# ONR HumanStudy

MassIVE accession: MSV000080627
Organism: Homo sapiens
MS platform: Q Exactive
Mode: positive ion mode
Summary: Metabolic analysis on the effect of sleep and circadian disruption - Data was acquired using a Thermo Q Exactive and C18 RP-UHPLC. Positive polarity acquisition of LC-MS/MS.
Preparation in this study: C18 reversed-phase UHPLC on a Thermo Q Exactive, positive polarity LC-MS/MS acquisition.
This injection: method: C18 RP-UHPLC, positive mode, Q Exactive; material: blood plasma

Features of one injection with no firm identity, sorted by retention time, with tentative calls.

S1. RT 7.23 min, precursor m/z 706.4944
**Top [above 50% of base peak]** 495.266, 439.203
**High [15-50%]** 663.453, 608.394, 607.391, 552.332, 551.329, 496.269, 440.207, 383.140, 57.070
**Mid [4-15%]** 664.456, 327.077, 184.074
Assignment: Low-mass fragments fit 57.070 C4H9+. Tentative formulas, best first: C37H74NO7P2+, score 0.21. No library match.

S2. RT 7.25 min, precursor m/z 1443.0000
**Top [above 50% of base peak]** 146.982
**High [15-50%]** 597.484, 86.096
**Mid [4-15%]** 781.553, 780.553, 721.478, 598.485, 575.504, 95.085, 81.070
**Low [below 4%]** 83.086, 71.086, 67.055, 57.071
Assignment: Low-mass fragments fit 95.085 C7H11+, 86.096 C5H12N+, 81.070 C6H9+. No confident formula. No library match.

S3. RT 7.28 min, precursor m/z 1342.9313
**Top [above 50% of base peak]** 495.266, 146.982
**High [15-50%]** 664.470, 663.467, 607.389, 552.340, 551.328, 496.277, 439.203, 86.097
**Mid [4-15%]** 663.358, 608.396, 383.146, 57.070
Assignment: Composition C84H130NO8P2+; not identified further. Another ion of the same compound would help confirm this. Some main peaks are unassigned, so the spectrum may be mixed.

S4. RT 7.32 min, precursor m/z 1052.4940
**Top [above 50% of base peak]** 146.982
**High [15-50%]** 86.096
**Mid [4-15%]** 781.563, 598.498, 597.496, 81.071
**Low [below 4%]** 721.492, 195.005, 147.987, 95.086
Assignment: Low-mass fragments fit 86.096 C5H12N+, 81.071 C6H9+. Often a marker: 86.096 (leucine or isoleucine immonium); isomers are possible. No confident formula. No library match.

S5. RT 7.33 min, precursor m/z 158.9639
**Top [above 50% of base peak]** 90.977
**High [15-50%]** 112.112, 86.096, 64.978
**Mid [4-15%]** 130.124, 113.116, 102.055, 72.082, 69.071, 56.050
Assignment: No confident formula. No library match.

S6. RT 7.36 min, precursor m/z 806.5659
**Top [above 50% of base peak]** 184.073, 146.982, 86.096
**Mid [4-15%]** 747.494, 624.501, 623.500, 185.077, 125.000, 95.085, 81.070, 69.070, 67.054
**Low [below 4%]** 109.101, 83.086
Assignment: Best ion formula, uncertain: C44H82NNaO8P+.

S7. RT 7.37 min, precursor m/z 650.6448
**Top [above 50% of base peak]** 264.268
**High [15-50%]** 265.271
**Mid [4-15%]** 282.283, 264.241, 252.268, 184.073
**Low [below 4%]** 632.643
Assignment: Fragment formulas: 264.268 C18H34N+, 252.268 C17H34N+. A weak lead: Cer 42:1;O2, C42H83NO3, [M+H]+.

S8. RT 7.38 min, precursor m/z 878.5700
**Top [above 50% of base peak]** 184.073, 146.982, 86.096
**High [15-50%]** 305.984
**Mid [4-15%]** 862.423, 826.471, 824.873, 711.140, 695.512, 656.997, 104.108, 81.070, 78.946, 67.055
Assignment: Low-mass fragments fit 104.108 C5H14NO+, 86.096 C5H12N+, 81.070 C6H9+. No confident formula. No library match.
